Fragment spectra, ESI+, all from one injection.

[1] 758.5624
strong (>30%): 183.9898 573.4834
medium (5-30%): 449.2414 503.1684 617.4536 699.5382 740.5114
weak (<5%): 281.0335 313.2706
Ion formula probably C42H81NO8P+. Class: Glycerophospholipids. Confidence 0.84. Observed at 2327 s.
Peak formulas, by exact mass: m/z 573.4834 C37H65O4+; m/z 313.2706 C19H37O3+; m/z 183.9898 C7H5O4P+•

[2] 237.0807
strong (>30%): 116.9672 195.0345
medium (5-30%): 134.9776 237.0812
Likely calcium adduct ion: CaC8H21O3S+. Confidence 0.93. Observed at 2333 s.

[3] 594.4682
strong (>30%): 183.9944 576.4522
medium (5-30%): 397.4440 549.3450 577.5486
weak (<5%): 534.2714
Ion formula probably C35H64NO6+. Observed at 2334 s.

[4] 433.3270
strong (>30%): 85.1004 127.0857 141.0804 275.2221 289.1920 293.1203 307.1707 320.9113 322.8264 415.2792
Ion formula probably C27H45O4+. This scan alone may not settle the call. Some main peaks are unassigned, so the spectrum may be mixed. Observed at 2339 s.

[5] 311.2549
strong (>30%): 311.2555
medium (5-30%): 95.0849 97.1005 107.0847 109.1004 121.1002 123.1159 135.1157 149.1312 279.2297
Composition C19H35O3+; not identified further. Confidence 1.00. Observed at 2339 s.
Peak formulas, by exact mass: m/z 311.2555 C19H35O3+ (precursor); m/z 279.2297 C18H31O2+; m/z 149.1312 C11H17+; m/z 135.1157 C10H15+; m/z 123.1159 C9H15+; m/z 121.1002 C9H13+; m/z 109.1004 C8H13+; m/z 107.0847 C8H11+; m/z 97.1005 C7H13+; m/z 95.0849 C7H11+

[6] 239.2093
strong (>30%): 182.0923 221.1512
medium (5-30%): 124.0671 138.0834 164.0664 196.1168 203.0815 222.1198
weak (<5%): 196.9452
Composition C14H27N2O+; not identified further. This scan alone may not settle the call. Some main peaks are unassigned, so the spectrum may be mixed. Observed at 2340 s.

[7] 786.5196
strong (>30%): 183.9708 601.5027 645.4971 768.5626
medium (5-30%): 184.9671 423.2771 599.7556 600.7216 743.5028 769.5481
Ion formula probably C42H77NO10P+. This scan alone may not settle the call. Observed at 2343 s.

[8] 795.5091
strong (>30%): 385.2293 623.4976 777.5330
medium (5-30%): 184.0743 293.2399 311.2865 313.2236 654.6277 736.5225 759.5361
Composition C44H76O10P+; not identified further. This scan alone may not settle the call. Observed at 2344 s.

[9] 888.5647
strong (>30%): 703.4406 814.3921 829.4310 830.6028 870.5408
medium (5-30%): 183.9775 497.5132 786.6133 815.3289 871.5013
Ion formula probably C48H84NNaO10P+. Another ion of the same compound would help confirm this. Observed at 2353 s.

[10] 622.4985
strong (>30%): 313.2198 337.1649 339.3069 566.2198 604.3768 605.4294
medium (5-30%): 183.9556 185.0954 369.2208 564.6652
Ion formula probably C37H68NO6+. Some main peaks are unassigned, so the spectrum may be mixed. Observed at 2357 s.

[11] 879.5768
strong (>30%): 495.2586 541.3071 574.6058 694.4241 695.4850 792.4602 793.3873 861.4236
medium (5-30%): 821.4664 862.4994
Ion formula probably C48H84N2O10P+. Another ion of the same compound would help confirm this. Observed at 2358 s.

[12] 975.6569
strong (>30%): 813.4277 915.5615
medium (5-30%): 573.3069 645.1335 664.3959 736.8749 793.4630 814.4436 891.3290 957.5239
Ion formula probably C58H91N2O10+. Another ion of the same compound would help confirm this. Some main peaks are unassigned, so the spectrum may be mixed. Observed at 2363 s.

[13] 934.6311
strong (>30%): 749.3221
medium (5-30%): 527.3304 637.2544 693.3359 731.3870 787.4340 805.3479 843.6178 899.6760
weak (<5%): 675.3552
Ion formula probably C56H88NO10+. This scan alone may not settle the call. Some main peaks are unassigned, so the spectrum may be mixed. Observed at 2364 s.

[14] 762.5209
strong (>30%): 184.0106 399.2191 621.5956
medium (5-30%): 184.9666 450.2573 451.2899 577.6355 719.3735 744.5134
Ion formula probably C40H77NO10P+. Observed at 2365 s.

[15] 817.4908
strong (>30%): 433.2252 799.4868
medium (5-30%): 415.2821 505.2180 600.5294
Ion formula probably C44H75NaO10P+. Observed at 2366 s.
Peak formulas, by exact mass: m/z 505.2180 C23H38O10P+; m/z 415.2821 C26H39O4+

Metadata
Organism: Mus musculus
Material: lung
Strain: C57BL/6J
Method: LC-MS/MS lipidomics, HSS T3 column, Velos Orbitrap, positive mode
Data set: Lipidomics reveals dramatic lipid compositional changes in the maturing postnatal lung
